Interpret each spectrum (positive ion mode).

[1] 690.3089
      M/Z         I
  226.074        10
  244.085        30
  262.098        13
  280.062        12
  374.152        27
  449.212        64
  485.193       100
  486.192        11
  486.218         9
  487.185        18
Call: Tentative formulas, best first: C28H53NO16P+, score 0.10. Retention time: 0.9 min.

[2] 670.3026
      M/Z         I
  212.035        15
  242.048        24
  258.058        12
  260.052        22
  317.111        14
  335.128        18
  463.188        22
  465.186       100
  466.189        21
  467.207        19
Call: Tentative formulas, best first: C39H44NO9+, score 0.09. Retention time: 0.9 min.

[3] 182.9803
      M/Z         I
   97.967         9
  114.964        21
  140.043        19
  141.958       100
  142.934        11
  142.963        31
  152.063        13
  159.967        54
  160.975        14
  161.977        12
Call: Reads as inorganic or metal-containing ion. A better scan would help confirm this. Estimated probability 0.77. Retention time: 1.1 min.

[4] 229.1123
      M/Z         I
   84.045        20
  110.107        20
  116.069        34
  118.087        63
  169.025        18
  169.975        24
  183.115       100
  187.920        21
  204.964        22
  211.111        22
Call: Fragments with one fitting formula: 116.069 C5H10NO2+, 84.045 C4H6NO+. Possible markers: 84.045 (glutamate or glutamine fragment). Retention time: 1.5 min.

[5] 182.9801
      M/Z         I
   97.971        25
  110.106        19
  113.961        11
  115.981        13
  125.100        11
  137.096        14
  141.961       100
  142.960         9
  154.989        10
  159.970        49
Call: Reads as inorganic or metal-containing ion. Estimated probability 0.80. Retention time: 1.7 min.

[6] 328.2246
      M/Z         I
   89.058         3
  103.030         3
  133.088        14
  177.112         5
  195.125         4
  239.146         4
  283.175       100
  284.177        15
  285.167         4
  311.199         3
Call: Tentative formulas, best first: C16H30N3O4+, score 0.56. The first would be C16H29N3O4 as [M+H]+. Retention time: 2.2 min.

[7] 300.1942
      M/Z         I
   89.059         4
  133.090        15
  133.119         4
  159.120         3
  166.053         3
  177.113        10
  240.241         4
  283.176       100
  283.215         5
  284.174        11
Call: Best ion formula, uncertain: C19H26NO2+. Some main peaks are unassigned, so the spectrum may be mixed. Retention time: 2.2 min.

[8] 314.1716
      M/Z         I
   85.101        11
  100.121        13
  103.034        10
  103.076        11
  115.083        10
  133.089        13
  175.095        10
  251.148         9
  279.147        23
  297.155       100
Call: Ion formula C19H24NO3+; adduct and structure open. A better scan would help confirm this. Some main peaks are unassigned, so the spectrum may be mixed. Retention time: 2.2 min.

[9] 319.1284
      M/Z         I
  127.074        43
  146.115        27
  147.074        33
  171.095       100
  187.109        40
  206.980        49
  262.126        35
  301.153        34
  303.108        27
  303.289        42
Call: Best ion formula, uncertain: C19H20NaO3+. Another ion of the same compound would help confirm this. Retention time: 2.2 min.

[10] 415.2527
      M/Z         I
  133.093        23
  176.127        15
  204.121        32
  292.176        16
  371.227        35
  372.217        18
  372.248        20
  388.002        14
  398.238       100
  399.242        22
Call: Best ion formula, uncertain: C18H39O10+. A better scan would help confirm this. Some main peaks are unassigned, so the spectrum may be mixed. Retention time: 2.4 min.

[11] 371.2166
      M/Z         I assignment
   89.061        16
  131.072        16 C6H11O3+
  132.101        12
  133.086       100
  177.112        65
  221.139        27
  283.170        14 C19H23O2+ (loss of C2H9NaO2)
  284.187        11
  327.195        18
  329.202        11
Call: Best ion formula, uncertain: C21H32NaO4+. Another ion of the same compound would help confirm this. Estimated probability 0.53. Retention time: 2.5 min.

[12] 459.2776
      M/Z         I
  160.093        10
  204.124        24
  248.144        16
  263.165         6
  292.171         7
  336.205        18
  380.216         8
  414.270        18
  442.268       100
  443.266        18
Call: Best ion formula, uncertain: C20H43O11+. A better scan would help confirm this. Some main peaks are unassigned, so the spectrum may be mixed. Retention time: 2.5 min.

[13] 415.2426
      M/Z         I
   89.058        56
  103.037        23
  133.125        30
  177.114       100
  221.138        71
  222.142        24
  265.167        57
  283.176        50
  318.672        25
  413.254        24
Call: Fragments with one fitting formula: 103.037 C4H7O3+, 89.058 C4H9O2+. Possible markers: 89.058 (polyethylene glycol unit). Retention time: 2.6 min.

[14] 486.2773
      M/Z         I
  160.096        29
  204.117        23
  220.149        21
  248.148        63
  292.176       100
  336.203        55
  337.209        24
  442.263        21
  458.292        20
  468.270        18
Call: Precursor loses H2O to 468.270. Tentative formulas, best first: C27H40N3O3S+, score 0.12. Retention time: 2.6 min.

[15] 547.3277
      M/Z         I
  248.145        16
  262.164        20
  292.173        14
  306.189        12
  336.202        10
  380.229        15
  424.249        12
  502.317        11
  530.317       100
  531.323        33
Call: Best ion formula, uncertain: C24H51O13+. A better scan would help confirm this. Some main peaks are unassigned, so the spectrum may be mixed. Retention time: 2.7 min.

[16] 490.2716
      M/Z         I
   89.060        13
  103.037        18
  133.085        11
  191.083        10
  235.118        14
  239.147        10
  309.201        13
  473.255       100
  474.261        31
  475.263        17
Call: Fragments with one fitting formula: 103.037 C4H7O3+, 89.060 C4H9O2+. Retention time: 2.7 min.

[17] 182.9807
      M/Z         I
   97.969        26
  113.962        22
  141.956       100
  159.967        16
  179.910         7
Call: Reads as inorganic or metal-containing ion. Estimated probability 0.80. Retention time: 2.8 min.

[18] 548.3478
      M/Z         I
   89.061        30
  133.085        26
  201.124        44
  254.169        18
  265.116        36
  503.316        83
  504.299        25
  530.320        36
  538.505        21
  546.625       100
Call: Fragments with one fitting formula: 89.061 C4H9O2+. Possible markers: 89.061 (polyethylene glycol unit). Retention time: 2.8 min.

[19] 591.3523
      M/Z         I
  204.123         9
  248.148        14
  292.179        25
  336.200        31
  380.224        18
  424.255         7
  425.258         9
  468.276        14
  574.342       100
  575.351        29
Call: Best ion formula, uncertain: C26H55O14+. A better scan would help confirm this. Some main peaks are unassigned, so the spectrum may be mixed. Retention time: 2.8 min.

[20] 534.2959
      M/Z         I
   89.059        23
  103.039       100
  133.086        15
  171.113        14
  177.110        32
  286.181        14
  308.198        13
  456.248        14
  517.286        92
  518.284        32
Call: Precursor loses C6H6 to 456.248. Fragments with one fitting formula: 89.059 C4H9O2+. Possible markers: 89.059 (polyethylene glycol unit). Retention time: 2.8 min.

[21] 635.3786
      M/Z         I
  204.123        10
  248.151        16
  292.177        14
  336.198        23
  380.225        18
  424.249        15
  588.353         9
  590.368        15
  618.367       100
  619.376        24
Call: Best ion formula, uncertain: C28H59O15+. A better scan would help confirm this. Some main peaks are unassigned, so the spectrum may be mixed. Retention time: 2.9 min.

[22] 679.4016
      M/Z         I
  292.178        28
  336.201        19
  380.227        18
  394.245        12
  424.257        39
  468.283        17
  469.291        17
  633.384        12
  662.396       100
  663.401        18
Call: Unknown. Retention time: 2.9 min.

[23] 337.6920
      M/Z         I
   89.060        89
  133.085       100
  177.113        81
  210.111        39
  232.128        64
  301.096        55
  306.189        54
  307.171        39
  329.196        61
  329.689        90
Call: Fragments with one fitting formula: 89.060 C4H9O2+. Possible markers: 89.060 (polyethylene glycol unit). Retention time: 3.0 min.

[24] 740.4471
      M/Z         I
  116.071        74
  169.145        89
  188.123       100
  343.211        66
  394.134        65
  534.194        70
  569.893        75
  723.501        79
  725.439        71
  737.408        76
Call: Fragments with one fitting formula: 116.071 C5H10NO2+. Retention time: 3.2 min.

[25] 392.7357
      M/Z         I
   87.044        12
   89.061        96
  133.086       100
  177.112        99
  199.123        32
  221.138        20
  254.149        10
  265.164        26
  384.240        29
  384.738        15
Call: Fragments with one fitting formula: 89.061 C4H9O2+, 87.044 C4H7O2+. Possible markers: 89.061 (polyethylene glycol unit). Retention time: 3.2 min.

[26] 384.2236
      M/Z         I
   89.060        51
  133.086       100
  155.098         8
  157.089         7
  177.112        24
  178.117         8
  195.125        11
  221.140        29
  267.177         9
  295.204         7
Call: Fragments with one fitting formula: 89.060 C4H9O2+. Possible markers: 89.060 (polyethylene glycol unit). Retention time: 3.2 min.

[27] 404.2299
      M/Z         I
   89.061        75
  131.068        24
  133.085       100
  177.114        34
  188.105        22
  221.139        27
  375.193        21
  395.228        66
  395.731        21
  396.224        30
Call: Fragments with one fitting formula: 89.061 C4H9O2+. Possible markers: 89.061 (polyethylene glycol unit). Retention time: 3.2 min.

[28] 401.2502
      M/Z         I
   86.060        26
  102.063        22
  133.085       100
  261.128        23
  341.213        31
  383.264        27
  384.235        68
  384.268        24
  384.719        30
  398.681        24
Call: Fragments with one fitting formula: 86.060 C4H8NO+. Retention time: 3.2 min.

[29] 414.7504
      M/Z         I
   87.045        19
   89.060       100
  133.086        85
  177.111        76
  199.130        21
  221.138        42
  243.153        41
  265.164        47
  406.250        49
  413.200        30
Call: Fragments with one fitting formula: 89.060 C4H9O2+, 87.045 C4H7O2+. Possible markers: 89.060 (polyethylene glycol unit). Retention time: 3.2 min.

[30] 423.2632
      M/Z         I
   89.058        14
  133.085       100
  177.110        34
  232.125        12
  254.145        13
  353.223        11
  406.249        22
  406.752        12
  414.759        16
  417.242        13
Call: Best ion formula, uncertain: C21H35N4O5+. The call may need more than this one scan. Estimated probability 0.63. Retention time: 3.2 min.
Candidates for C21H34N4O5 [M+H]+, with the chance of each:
- 0.07 CC(C)CC(N)C(=O)N1CCCC1C(=O)N1CCCC1C(=O)N1CCCC1C(=O)O (in silico)
- 0.05 CCC(C)C(N)C(=O)N1CCCC1C(=O)N1CCCC1C(=O)N1CCCC1C(=O)O (in silico)
- 0.88 something else

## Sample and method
Source: Homo sapiens
Acquired on: maXis
Preparation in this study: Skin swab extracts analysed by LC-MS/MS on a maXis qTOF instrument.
Sample: material: skin swab extract
Title: skin swabs
